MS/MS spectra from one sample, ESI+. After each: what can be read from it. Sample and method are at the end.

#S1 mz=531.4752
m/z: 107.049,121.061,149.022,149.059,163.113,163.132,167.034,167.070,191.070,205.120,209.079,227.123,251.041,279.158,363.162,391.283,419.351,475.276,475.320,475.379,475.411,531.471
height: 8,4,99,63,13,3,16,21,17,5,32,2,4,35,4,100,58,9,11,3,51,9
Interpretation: Best ion formula, uncertain: C35H63O3+. It comes off at 8.2 min.

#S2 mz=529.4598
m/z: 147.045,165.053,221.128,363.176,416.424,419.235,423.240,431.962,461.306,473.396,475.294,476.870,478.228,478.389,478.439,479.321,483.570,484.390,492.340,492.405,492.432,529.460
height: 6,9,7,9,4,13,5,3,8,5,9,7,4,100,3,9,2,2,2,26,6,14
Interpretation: Best ion formula, uncertain: C35H61O3+. A better scan would help confirm this. Much of the strong signal is not assigned to this ion. It comes off at 8.4 min.

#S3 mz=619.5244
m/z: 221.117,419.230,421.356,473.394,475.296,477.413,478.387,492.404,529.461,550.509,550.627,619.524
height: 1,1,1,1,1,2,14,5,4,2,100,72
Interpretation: Best ion formula, uncertain: C37H72NaO5+. This ion alone may not settle the call. Much of the strong signal is not assigned to this ion. It comes off at 8.4 min.

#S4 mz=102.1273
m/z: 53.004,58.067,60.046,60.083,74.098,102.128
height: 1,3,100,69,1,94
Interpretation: Best ion formula, uncertain: C6H16N+. Much of the strong signal is not assigned to this ion. It comes off at 8.6 min.

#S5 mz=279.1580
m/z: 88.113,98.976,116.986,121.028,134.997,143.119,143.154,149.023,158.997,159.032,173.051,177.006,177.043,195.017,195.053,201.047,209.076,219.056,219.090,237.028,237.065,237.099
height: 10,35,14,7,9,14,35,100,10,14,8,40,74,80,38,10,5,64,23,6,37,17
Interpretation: Ion C16H23O4+, likely [M+H]+ of C16H22O4; structure open. Much of the strong signal is not assigned to this ion. It comes off at 8.6 min.

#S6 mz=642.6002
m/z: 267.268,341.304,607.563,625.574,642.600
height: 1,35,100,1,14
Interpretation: Ion formula C39H80NO5+; adduct and structure open. It comes off at 8.9 min.

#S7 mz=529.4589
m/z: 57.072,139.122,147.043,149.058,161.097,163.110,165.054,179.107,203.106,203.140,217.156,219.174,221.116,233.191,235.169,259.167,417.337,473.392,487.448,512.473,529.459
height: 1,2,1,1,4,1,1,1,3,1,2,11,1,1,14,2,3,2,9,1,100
label: -,-,-,-,C11H13O+,-,C9H9O3+,C11H15O2+,C13H15O2+,-,-,C15H23O+,C13H17O3+,-,C15H23O2+,-,C27H45O3+ loss of C8H16,-,-,-,precursor
Interpretation: Best ion formula, uncertain: C35H61O3+. It comes off at 9.0 min.
Candidates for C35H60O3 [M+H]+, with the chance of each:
- CCCCCCCCCCCCCCCCCCOC(=O)C=Cc1cc(C(C)(C)C)c(O)c(C(C)(C)C)c1: 0.12
- none of these: 0.88

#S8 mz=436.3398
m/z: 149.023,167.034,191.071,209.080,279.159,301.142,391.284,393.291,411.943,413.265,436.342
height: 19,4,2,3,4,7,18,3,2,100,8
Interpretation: Best ion formula, uncertain: C26H46NO4+. A better scan would help confirm this. Much of the strong signal is not assigned to this ion. It comes off at 9.5 min.

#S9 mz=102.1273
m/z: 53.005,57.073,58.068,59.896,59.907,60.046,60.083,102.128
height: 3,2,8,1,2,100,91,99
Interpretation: Best ion formula, uncertain: C6H16N+. Much of the strong signal is not assigned to this ion. It comes off at 9.5 min.

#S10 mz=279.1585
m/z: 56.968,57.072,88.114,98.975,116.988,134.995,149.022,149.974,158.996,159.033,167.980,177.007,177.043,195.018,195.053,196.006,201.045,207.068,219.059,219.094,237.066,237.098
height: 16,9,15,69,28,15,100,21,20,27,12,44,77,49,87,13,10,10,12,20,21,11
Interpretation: Ion formula C16H23O4+; adduct and structure open. Much of the strong signal is not assigned to this ion. It comes off at 9.5 min.

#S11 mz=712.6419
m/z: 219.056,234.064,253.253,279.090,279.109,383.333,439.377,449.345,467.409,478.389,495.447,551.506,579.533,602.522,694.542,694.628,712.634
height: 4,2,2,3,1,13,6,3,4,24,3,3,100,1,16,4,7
label: -,-,-,-,-,-,C27H51O4+,-,C29H55O4+,-,-,-,C37H71O4+ loss of C6H15NO2,-,-,-,-
Interpretation: Ion C43H86NO6+, likely [M+NH4]+ of C43H82O6; structure open. A better scan would help confirm this. It comes off at 9.5 min.

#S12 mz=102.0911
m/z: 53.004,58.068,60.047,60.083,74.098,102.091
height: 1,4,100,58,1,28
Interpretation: Best ion formula, uncertain: C5H12NO+. It comes off at 9.7 min.

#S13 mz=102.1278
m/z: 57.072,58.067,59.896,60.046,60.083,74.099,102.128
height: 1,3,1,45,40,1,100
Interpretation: Best ion formula, uncertain: C6H16N+. It comes off at 10.6 min.

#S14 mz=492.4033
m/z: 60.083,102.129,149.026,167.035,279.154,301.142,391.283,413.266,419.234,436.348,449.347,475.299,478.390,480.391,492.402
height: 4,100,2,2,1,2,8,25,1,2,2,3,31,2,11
label: -,-,-,-,-,-,C24H39O4+ loss of C6H15N,-,-,-,-,-,C29H52NO4+ loss of CH2,-,precursor
Interpretation: Best ion formula, uncertain: C30H54NO4+. A better scan would help confirm this. It comes off at 10.7 min.

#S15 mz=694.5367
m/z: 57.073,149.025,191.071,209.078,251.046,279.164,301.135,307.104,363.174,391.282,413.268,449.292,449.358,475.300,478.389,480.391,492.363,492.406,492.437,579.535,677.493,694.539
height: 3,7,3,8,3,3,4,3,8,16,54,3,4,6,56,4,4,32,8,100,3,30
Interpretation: Ion formula C37H77NO8P+; adduct and structure open. A better scan would help confirm this. It comes off at 10.7 min.

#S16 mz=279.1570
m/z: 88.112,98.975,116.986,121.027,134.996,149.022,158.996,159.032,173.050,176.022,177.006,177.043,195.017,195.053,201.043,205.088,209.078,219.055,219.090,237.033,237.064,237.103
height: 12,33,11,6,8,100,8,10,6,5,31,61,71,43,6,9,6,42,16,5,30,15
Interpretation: Ion C16H23O4+, likely [M+H]+ of C16H22O4; structure open. Much of the strong signal is not assigned to this ion. It comes off at 10.7 min.

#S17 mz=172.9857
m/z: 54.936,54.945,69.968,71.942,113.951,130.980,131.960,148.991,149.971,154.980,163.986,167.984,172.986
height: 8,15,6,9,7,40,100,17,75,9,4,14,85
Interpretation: Reads as inorganic or metal-containing ion. It comes off at 10.7 min.

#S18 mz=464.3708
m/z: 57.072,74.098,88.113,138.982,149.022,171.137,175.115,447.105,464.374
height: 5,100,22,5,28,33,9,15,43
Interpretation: Best ion formula, uncertain: C28H50NO4+. A better scan would help confirm this. It comes off at 10.8 min.

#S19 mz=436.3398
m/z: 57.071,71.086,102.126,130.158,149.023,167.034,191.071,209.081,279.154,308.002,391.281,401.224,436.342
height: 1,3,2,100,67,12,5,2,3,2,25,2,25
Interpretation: Low-mass fragments fit 149.023 C8H5O3+, 130.158 C8H20N+. No confident formula. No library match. It comes off at 10.8 min.

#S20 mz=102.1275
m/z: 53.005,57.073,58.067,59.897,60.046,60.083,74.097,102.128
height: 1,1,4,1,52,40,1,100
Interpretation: Best ion formula, uncertain: C6H16N+. It comes off at 11.1 min.

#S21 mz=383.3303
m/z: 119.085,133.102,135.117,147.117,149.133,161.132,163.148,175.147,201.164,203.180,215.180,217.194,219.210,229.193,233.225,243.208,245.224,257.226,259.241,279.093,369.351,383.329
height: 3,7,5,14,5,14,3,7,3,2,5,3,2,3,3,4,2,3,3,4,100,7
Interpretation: Low-mass fragments fit 161.132 C12H17+, 149.133 C11H17+, 147.117 C11H15+, 135.117 C10H15+, 133.102 C10H13+. No confident formula. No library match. It comes off at 11.2 min.

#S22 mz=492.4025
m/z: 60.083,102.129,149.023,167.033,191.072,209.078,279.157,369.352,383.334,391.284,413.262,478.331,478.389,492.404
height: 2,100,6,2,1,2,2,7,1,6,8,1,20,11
label: -,C6H16N+,C8H5O3+,-,-,-,-,C27H45+ loss of C3H9NO4,-,C24H39O4+ loss of C6H15N,-,-,C29H52NO4+ loss of CH2,precursor
Interpretation: Best ion formula, uncertain: C30H54NO4+. May be an in-source fragment. It comes off at 11.2 min.

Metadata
Run details: run type: pooled QC
Title: Metabolomics Workbench ST000668 - GNPS - Diet manipulation on the lipidome
